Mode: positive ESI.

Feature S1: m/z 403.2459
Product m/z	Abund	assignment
403.2456	999	precursor
385.2060	358
122.9785	198
119.0857	85	C9H11+
109.1012	122	C8H13+
105.0699	85	C8H9+
104.9680	251
95.0855	224	C7H11+
93.0699	117	C7H9+
83.0856	126	C6H11+
81.0700	300	C6H9+
69.0702	191	C5H9+
67.0546	183	C5H7+
55.0547	153	C4H7+
Call: C22H36NaO5+; most likely C22H36O5 as [M+Na]+. No structure assigned. Retention 5.4 min.

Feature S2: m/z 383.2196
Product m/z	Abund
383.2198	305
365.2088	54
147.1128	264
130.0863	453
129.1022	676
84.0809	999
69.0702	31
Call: Fragments with one fitting formula: 147.1128 C6H15N2O2+, 130.0863 C6H12NO2+, 129.1022 C6H13N2O+, 84.0809 C5H10N+. Candidate ion formulas, none certain: C20H27N6O2+ (score 0.42, explains 89%). Retention 5.7 min.

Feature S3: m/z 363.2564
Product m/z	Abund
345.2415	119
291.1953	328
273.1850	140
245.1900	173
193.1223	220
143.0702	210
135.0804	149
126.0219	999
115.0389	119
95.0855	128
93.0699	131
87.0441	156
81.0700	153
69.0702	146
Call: Fragments with one fitting formula: 143.0702 C7H11O3+, 135.0804 C9H11O+, 115.0389 C5H7O3+, 95.0855 C7H11+, 93.0699 C7H9+, 87.0441 C4H7O2+, 81.0700 C6H9+, 69.0702 C5H9+. Retention 5.8 min.

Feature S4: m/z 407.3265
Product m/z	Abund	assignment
407.3266	450	precursor
147.1127	254	C6H15N2O2+
130.0863	421	C6H12NO2+
129.1022	618	C6H13N2O+
95.0854	38
93.0699	33
84.0809	999	C5H10N+
81.0700	33
Call: C24H43N2O3+; most likely C24H42N2O3 as [M+H]+. No structure assigned. Retention 5.6 min.

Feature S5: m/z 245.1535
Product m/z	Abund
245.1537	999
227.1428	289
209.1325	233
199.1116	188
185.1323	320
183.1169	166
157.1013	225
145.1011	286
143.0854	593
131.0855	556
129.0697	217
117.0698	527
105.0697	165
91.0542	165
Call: Mass differences fit H2O to 227.1428, 2 H2O to 209.1325, C2H6O to 199.1116, C2H4O2 to 185.1323. Fragments with one fitting formula: 157.1013 C12H13+, 145.1011 C11H13+, 143.0854 C11H11+, 131.0855 C10H11+, 129.0697 C10H9+, 117.0698 C9H9+, 105.0697 C8H9+, 91.0542 C7H7+. Retention 5.6 min.

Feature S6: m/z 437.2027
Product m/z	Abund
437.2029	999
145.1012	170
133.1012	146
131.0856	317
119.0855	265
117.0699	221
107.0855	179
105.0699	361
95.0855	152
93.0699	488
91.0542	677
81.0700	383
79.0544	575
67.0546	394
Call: Fragments with one fitting formula: 145.1012 C11H13+, 133.1012 C10H13+, 131.0856 C10H11+, 119.0855 C9H11+, 117.0699 C9H9+, 107.0855 C8H11+, 105.0699 C8H9+, 95.0855 C7H11+, 93.0699 C7H9+, 91.0542 C7H7+, 81.0700 C6H9+, 79.0544 C6H7+, 67.0546 C5H7+. Candidate ion formulas, none certain: C19H33O11+ (score 0.36, explains 97%). Retention 5.7 min.

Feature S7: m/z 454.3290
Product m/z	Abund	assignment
454.3310	136	precursor
184.0733	135	C5H15NO4P+
124.9998	59	C2H6O4P+
104.1070	999	C5H14NO+
86.0965	110	C5H12N+
60.0812	43	C3H10N+
Call: Likely the lipid LPC O-14:0 (C22H48NO6P, [M+H]+). Retention 5.7 min.

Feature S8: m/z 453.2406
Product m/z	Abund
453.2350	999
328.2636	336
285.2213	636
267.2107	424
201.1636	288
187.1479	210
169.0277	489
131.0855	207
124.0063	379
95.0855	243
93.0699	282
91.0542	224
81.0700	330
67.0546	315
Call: Fragments with one fitting formula: 131.0855 C10H11+, 95.0855 C7H11+, 93.0699 C7H9+, 91.0542 C7H7+, 81.0700 C6H9+, 67.0546 C5H7+. Candidate ion formulas, none certain: C23H37N2O5S+ (score 0.32, explains 100%). Retention 5.7 min.

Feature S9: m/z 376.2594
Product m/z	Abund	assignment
376.2594	999	precursor
358.2491	15	C21H32N3O2+ loss of H2O
302.1863	148	C17H24N3O2+ loss of C4H10O
293.1859	80	C16H25N2O3+ loss of C5H9N
292.2018	60	C16H26N3O2+ (*Nc1cc(NC(=O)C(C)(C)C)cc(NC(=O)C(C)(C)C)c1)
275.1753	35	C16H23N2O2+ (*c1cc(NC(=O)C(C)(C)C)cc(NC(=O)C(C)(C)C)c1)
219.1131	11	C12H15N2O2+
218.1289	16	C12H16N3O+
210.1130	12	C11H16NO3+
209.1284	68	C11H17N2O2+
208.1439	5
126.0549	10	C6H8NO2+
125.0708	6	C6H9N2O+
57.0704	116	C4H9+ (*C(C)(C)C)
Call: [M+H]+ of C21H33N3O3, probably CC(C)(C)C(=O)Nc1cc(NC(=O)C(C)(C)C)cc(NC(=O)C(C)(C)C)c1. Retention 5.4 min.
Structure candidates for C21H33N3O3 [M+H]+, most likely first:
  CC(C)(C)C(=O)Nc1cc(NC(=O)C(C)(C)C)cc(NC(=O)C(C)(C)C)c1 (75%)
  something else (25%)

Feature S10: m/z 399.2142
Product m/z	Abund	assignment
399.2135	999	precursor
381.2784	348
271.2050	89	C19H27O+
255.2106	85	C19H27+
254.2028	234	C19H26+•
253.1950	469	C19H25+
239.1793	75	C18H23+
171.1168	63	C13H15+
159.1168	81	C12H15+
145.1012	83	C11H13+
127.0754	110	C7H11O2+
109.0649	56	C7H9O+
107.0855	68	C8H11+
81.0700	79	C6H9+
Call: C22H32NaO5+; most likely C22H32O5 as [M+Na]+. No structure assigned. Retention 5.4 min.

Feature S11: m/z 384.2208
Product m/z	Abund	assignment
259.2056	415	C18H27O+
241.1949	190	C18H25+
175.1480	164	C13H19+
161.1324	205	C12H17+
149.1324	112	C11H17+
147.1167	136	C11H15+
135.1167	154	C10H15+
133.1011	125	C10H13+
126.0219	999	C2H8NO3S+
121.1011	162	C9H13+
107.0854	106	C8H11+
105.0698	146	C8H9+
93.0700	108	C7H9+
81.0700	111	C6H9+
Call: Tentatively the lipid FA 18:4 amide of taurine (C20H33NO4S, [M+H]+). Retention 5.5 min.

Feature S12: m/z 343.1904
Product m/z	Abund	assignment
343.1876	507	precursor
325.2161	999
187.1482	419	C14H19+
169.1011	375	C13H13+
159.1168	367	C12H15+
145.1012	433	C11H13+
143.0855	425	C11H11+
131.0855	644	C10H11+
129.0698	467	C10H9+
117.0699	536	C9H9+
93.0699	422	C7H9+
91.0542	388	C7H7+
81.0700	444	C6H9+
79.0544	377	C6H7+
Call: Composition C21H27O4+; not identified further. This scan alone may not settle the call. Retention 5.3 min.

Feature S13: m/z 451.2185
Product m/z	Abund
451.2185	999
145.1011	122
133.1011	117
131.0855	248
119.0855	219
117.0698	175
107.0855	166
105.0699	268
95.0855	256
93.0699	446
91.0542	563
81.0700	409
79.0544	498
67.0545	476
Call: Candidate ion formulas, none certain: C21H31N4O7+ (score 0.56, explains 100%); C20H35O11+ (score 0.43, explains 97%). If right, neutral C21H30N4O7, [M+H]+. If C21H31N4O7+: main product ions: 145.1011 C11H13+, 133.1011 C10H13+, 131.0855 C10H11+, 119.0855 C9H11+, 117.0698 C9H9+, 107.0855 C8H11+, 105.0699 C8H9+, 95.0855 C7H11+, 93.0699 C7H9+, 91.0542 C7H7+, 81.0700 C6H9+, 79.0544 C6H7+, 67.0545 C5H7+. Retention 5.5 min.

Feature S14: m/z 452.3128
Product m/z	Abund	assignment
452.3143	114	precursor
184.0732	129	C5H15NO4P+
124.9998	69	C2H6O4P+
104.1069	999	C5H14NO+
86.0965	112	C5H12N+
60.0812	41	C3H10N+
Call: C22H47NO6P+; most likely C22H46NO6P as [M+H]+. No structure assigned. Retention 5.6 min.

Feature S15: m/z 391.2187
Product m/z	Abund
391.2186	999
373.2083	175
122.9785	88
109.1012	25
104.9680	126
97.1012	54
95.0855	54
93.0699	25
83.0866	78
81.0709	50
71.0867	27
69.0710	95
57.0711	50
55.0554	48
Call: Mass differences fit H2O to 373.2083. Fragments with one fitting formula: 109.1012 C8H13+, 97.1012 C7H13+, 95.0855 C7H11+, 93.0699 C7H9+. Retention 5.4 min.

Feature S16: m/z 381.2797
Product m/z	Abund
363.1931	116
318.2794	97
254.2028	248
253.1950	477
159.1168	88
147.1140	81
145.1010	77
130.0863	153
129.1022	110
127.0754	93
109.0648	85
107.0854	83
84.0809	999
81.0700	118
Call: Fragments with one fitting formula: 159.1168 C12H15+, 145.1010 C11H13+, 130.0863 C6H12NO2+, 129.1022 C6H13N2O+, 127.0754 C7H11O2+, 109.0648 C7H9O+, 107.0854 C8H11+, 84.0809 C5H10N+, 81.0700 C6H9+. Retention 5.4 min.

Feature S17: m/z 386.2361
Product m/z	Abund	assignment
386.2340	106	precursor
261.2213	281	C18H29O+
243.2108	67	C18H27+
149.1324	62	C11H17+
135.1167	88	C10H15+
126.0219	999	C2H8NO3S+
123.1167	61	C9H15+
121.1011	85	C9H13+
109.1012	96	C8H13+
107.0855	70	C8H11+
95.0855	140	C7H11+
93.0699	68	C7H9+
81.0700	152	C6H9+
67.0546	91	C5H7+
Call: Tentatively the lipid FA 18:3 amide of taurine (C20H35NO4S, [M+H]+). Retention 5.7 min.

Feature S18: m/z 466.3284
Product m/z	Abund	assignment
466.3293	119	precursor
184.0732	125	C5H15NO4P+
124.9998	70	C2H6O4P+
104.1069	999	C5H14NO+
86.0965	109	C5H12N+
60.0812	37
Call: Tentatively the lipid LPC O-15:1 (C23H48NO6P, [M+H]+). Retention 5.8 min.

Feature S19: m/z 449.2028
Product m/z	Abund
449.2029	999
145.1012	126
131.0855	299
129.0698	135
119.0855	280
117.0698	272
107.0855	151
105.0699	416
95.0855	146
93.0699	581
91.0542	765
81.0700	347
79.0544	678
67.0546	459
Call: Fragments with one fitting formula: 145.1012 C11H13+, 131.0855 C10H11+, 129.0698 C10H9+, 119.0855 C9H11+, 117.0698 C9H9+, 107.0855 C8H11+, 105.0699 C8H9+, 95.0855 C7H11+, 93.0699 C7H9+, 91.0542 C7H7+, 81.0700 C6H9+, 79.0544 C6H7+, 67.0546 C5H7+. Candidate ion formulas, none certain: C20H33O11+ (score 0.45, explains 100%). Retention 5.4 min.

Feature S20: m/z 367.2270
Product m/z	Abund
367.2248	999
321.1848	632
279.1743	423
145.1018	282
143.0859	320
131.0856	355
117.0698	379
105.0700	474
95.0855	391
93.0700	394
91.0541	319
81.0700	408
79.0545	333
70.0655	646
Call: Mass differences fit C2H6O to 321.1848. Fragments with one fitting formula: 143.0859 C11H11+, 131.0856 C10H11+, 117.0698 C9H9+, 105.0700 C8H9+, 95.0855 C7H11+, 93.0700 C7H9+, 91.0541 C7H7+, 81.0700 C6H9+, 79.0545 C6H7+, 70.0655 C4H8N+. Retention 5.3 min.

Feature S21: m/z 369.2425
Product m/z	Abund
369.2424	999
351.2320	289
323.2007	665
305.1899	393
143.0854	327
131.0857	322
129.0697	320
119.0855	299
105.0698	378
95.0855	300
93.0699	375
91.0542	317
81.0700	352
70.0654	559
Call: Mass differences fit H2O to 351.2320, C2H6O to 323.2007. Fragments with one fitting formula: 143.0854 C11H11+, 131.0857 C10H11+, 129.0697 C10H9+, 119.0855 C9H11+, 105.0698 C8H9+, 95.0855 C7H11+, 93.0699 C7H9+, 91.0542 C7H7+, 81.0700 C6H9+, 70.0654 C4H8N+. Retention 5.8 min.

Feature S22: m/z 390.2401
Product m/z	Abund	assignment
390.2385	433	precursor
373.2084	45
331.1657	56
109.1011	66	C8H13+
105.0699	48	C8H9+
95.0856	110	C7H11+
93.0699	49	C7H9+
85.0285	999	C4H5O2+
83.0856	48	C6H11+
81.0700	72	C6H9+
71.0494	46	C4H7O+
69.0702	51	C5H9+
67.0546	55	C5H7+
60.0812	93	C3H10N+
Call: Best ion formula, uncertain: C21H37KNO3+. This ion alone may not settle the call. Retention 5.6 min.

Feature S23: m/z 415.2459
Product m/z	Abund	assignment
415.2451	113	precursor
397.3100	72
245.1171	54	C15H17O3+
227.1068	103	C15H15O2+
217.1224	66	C14H17O2+
199.1118	140	C14H15O+
179.1065	70	C11H15O2+
171.1167	79	C13H15+
159.0804	59	C11H11O+
119.0855	999	C9H11+
110.0713	45
109.1012	820	C8H13+
81.0701	45	C6H9+
67.0546	71	C5H7+
Call: Best ion formula, uncertain: C23H36NaO5+. This scan alone may not settle the call. Retention 5.3 min.

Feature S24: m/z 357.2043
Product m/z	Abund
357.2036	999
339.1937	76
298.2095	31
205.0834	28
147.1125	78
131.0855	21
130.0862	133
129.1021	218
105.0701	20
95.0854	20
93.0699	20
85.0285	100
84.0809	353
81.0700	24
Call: Mass differences fit H2O to 339.1937. Fragments with one fitting formula: 147.1125 C6H15N2O2+, 131.0855 C10H11+, 130.0862 C6H12NO2+, 129.1021 C6H13N2O+, 105.0701 C8H9+, 95.0854 C7H11+, 93.0699 C7H9+, 85.0285 C4H5O2+, 84.0809 C5H10N+, 81.0700 C6H9+. Candidate ion formulas, none certain: C18H25N6O2+ (score 0.27, explains 89%). Retention 5.5 min.

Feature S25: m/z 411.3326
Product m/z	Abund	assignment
411.3324	989	precursor
394.3061	118	C22H40N3O3+ loss of NH3
352.2842	112	C21H38NO3+ loss of CH5N3
286.2244	320
268.2141	160
175.1190	211	C6H15N4O2+
158.0924	393	C6H12N3O2+
126.0219	999
116.0706	191	C5H10NO2+
115.0865	113	C5H11N2O+
112.0869	125	C5H10N3+
95.0855	90	C7H11+
81.0700	111	C6H9+
70.0654	237	C4H8N+
Call: Best ion formula, uncertain: C22H43N4O3+. Retention 5.8 min.

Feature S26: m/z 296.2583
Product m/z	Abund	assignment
278.2477	999	C18H32NO+ loss of H2O
123.1167	145	C9H15+
121.1011	310	C9H13+
109.1012	276	C8H13+
107.0855	275	C8H11+
95.0855	417	C7H11+
93.0699	254	C7H9+
86.0601	293	C4H8NO+
82.0652	305	C5H8N+
81.0700	515	C6H9+
80.0496	232	C5H6N+
79.0544	267	C6H7+
67.0546	638	C5H7+
56.0499	153	C3H6N+
Call: Tentatively the lipid SPB 18:3;O2 (C18H33NO2, [M+H]+). Retention 5.6 min.

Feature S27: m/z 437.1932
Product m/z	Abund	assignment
437.1953	999	precursor
145.1012	46	C11H13+
131.0855	90	C10H11+
121.1012	46	C9H13+
119.0855	62	C9H11+
117.0699	49	C9H9+
107.0855	61	C8H11+
105.0699	91	C8H9+
95.0854	73	C7H11+
93.0699	133	C7H9+
91.0542	192	C7H7+
81.0700	124	C6H9+
79.0544	156	C6H7+
67.0546	125	C5H7+
Call: C24H30NaO6+; most likely C24H30O6 as [M+Na]+. No structure assigned. Retention 5.6 min.

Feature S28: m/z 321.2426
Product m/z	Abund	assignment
321.2402	254	precursor
303.2318	999	C20H31O2+ loss of H2O
275.2368	310	C19H31O+ loss of CH2O2
163.1117	99	C11H15O+
151.1118	198	C10H15O+
147.1167	100	C11H15+
135.1168	131	C10H15+
133.1012	102	C10H13+
121.1011	94	C9H13+
109.1012	160	C8H13+
107.0855	118	C8H11+
95.0856	103	C7H11+
93.0700	86	C7H9+
81.0701	98	C6H9+
Call: [M+H]+ of C20H32O3; a weak lead is 12,15-Epoxy-13,14-dimethyloctadeca-12,14,16-trienoic acid, CC=Cc1oc(CCCCCCCCCCC(=O)O)c(C)c1C or something close to it. Retention 5.4 min.
Structure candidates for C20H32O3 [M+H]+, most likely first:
  12,15-Epoxy-13,14-dimethyloctadeca-12,14,16-trienoic acid, CC=Cc1oc(CCCCCCCCCCC(=O)O)c(C)c1C (57%)
  6-Oxocativic acid, CC1=CC(=O)C2C(C)(C)CCCC2(C)C1CCC(C)CC(=O)O (6%)
  something else (37%)

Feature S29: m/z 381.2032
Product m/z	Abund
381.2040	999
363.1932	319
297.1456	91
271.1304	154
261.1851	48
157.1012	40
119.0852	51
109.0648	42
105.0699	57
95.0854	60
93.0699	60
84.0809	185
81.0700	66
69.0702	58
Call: Mass differences fit H2O to 363.1932. Fragments with one fitting formula: 157.1012 C12H13+, 119.0852 C9H11+, 109.0648 C7H9O+, 105.0699 C8H9+, 95.0854 C7H11+, 93.0699 C7H9+, 84.0809 C5H10N+, 81.0700 C6H9+, 69.0702 C5H9+. Retention 5.5 min.

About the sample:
Source given for the study: environmental samples
Acquired on: Q Exactive
Method: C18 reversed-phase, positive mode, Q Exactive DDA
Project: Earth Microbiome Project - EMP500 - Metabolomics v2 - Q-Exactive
